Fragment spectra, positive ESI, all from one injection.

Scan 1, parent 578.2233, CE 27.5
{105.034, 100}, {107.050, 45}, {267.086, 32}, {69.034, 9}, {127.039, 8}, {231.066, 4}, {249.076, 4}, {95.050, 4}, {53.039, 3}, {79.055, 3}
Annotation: Best ion formula, uncertain: C28H36NO12+.
Annotated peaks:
69.034: C4H5O+
105.034: C7H5O+
107.050: C7H7O+
127.039: C6H7O3+
231.066: C13H11O4+
267.086: C13H15O6+

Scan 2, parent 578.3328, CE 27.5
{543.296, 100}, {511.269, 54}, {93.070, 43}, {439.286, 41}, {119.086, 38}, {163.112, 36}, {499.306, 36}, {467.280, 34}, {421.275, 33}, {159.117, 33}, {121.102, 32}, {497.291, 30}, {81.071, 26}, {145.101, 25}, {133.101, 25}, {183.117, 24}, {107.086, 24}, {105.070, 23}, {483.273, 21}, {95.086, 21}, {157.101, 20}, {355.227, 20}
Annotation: Best ion formula, uncertain: C31H48NO9+.
Annotated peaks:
81.071: C6H9+
93.070: C7H9+
95.086: C7H11+
105.070: C8H9+
107.086: C8H11+
119.086: C9H11+
121.102: C9H13+
133.101: C10H13+
145.101: C11H13+
157.101: C12H13+
159.117: C12H15+
163.112: C11H15O+
183.117: C14H15+
355.227: C23H31O3+
421.275: C28H37O3+
439.286: C28H39O4+
467.280: C29H39O5+
497.291: C30H41O6+ loss of CH7NO3
499.306: C30H43O6+ loss of CH5NO3
511.269: C30H39O7+ loss of CH9NO2
543.296: C31H43O8+ loss of H2O + NH3

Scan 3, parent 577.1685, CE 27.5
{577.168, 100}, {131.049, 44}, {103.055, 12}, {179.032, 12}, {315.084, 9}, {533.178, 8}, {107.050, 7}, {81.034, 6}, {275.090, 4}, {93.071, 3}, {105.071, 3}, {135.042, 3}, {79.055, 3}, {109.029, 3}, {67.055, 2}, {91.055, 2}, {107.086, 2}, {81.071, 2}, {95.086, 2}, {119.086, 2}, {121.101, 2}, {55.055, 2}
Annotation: Best ion formula, uncertain: C29H30NaO11+.
Annotated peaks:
67.055: C5H7+
79.055: C6H7+
81.034: C5H5O+
81.071: C6H9+
91.055: C7H7+
93.071: C7H9+
95.086: C7H11+
103.055: C8H7+
105.071: C8H9+
107.050: C7H7O+
107.086: C8H11+
109.029: C6H5O2+
119.086: C9H11+
121.101: C9H13+
131.049: C9H7O+
135.042: C6H8NaO2+
179.032: C7H8NaO4+
275.090: C13H16NaO5+
315.084: C15H16NaO6+
533.178: C28H30NaO9+ loss of CO2
577.168: C29H30NaO11+ (precursor)

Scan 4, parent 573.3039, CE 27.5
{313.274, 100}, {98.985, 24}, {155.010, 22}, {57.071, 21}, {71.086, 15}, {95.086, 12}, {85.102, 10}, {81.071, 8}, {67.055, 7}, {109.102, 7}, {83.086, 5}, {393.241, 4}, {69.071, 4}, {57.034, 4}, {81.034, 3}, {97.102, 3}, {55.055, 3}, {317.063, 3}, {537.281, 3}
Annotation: Likely the lipid LPI 16:0 (C25H49O12P, [M+H]+).
Annotated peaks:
57.034: C3H5O+
57.071: C4H9+
67.055: C5H7+
69.071: C5H9+
71.086: C5H11+
81.071: C6H9+
83.086: C6H11+
85.102: C6H13+
95.086: C7H11+
98.985: H4O4P+
109.102: C8H13+
155.010: C3H8O5P+
313.274: C19H37O3+
393.241: C19H38O6P+

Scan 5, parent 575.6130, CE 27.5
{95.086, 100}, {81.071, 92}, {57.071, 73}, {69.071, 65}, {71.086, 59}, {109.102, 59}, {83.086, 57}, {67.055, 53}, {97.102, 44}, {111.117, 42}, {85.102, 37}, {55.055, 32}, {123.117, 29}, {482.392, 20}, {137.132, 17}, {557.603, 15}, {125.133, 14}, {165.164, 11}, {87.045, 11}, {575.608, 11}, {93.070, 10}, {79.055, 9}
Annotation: Best ion formula, uncertain: C40H79O+.
Annotated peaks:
55.055: C4H7+
57.071: C4H9+
67.055: C5H7+
69.071: C5H9+
71.086: C5H11+
79.055: C6H7+
81.071: C6H9+
83.086: C6H11+
85.102: C6H13+
93.070: C7H9+
95.086: C7H11+
97.102: C7H13+
109.102: C8H13+
111.117: C8H15+
123.117: C9H15+
125.133: C9H17+
137.132: C10H17+
165.164: C12H21+
557.603: C40H77+ loss of H2O
575.608: C40H79O+ (precursor)

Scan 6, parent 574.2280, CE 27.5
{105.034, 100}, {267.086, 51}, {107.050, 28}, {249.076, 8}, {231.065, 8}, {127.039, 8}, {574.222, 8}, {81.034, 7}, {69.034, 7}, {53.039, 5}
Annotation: Likely formula C29H32O11 ([M+NH4]+, ion C29H36NO11+).
Annotated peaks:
53.039: C4H5+
69.034: C4H5O+
81.034: C5H5O+
105.034: C7H5O+
107.050: C7H7O+
127.039: C6H7O3+
231.065: C13H11O4+
249.076: C13H13O5+
267.086: C13H15O6+

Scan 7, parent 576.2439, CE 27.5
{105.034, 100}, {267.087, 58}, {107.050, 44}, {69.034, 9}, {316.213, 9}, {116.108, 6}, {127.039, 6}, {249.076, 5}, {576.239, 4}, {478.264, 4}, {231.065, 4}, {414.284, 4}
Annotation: Best ion formula, uncertain: C29H38NO11+.
Annotated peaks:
69.034: C4H5O+
105.034: C7H5O+
107.050: C7H7O+
127.039: C6H7O3+
249.076: C13H13O5+
267.087: C13H15O6+
316.213: C16H30NO5+
576.239: C29H38NO11+ (precursor)

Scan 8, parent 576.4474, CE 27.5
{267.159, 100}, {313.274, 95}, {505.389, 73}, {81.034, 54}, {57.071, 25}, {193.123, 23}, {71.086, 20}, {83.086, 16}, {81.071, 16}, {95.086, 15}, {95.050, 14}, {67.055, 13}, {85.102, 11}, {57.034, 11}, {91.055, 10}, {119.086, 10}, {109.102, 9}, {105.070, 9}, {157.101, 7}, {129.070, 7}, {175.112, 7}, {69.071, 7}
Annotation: Best ion formula, uncertain: C31H62NO8+.
Annotated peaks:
57.034: C3H5O+
57.071: C4H9+
67.055: C5H7+
69.071: C5H9+
71.086: C5H11+
81.034: C5H5O+
81.071: C6H9+
83.086: C6H11+
85.102: C6H13+
91.055: C7H7+
95.050: C6H7O+
95.086: C7H11+
105.070: C8H9+
109.102: C8H13+
119.086: C9H11+
129.070: C10H9+
157.101: C12H13+
175.112: C12H15O+
193.123: C12H17O2+
267.159: C15H23O4+
313.274: C19H37O3+
505.389: C31H53O5+ loss of H9NO3

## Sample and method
Organism listed for the study: Salix chienii
MS platform: Q Exactive
Project: Reference metabolome of Salix chienii, several tissues, redundant spectra removed
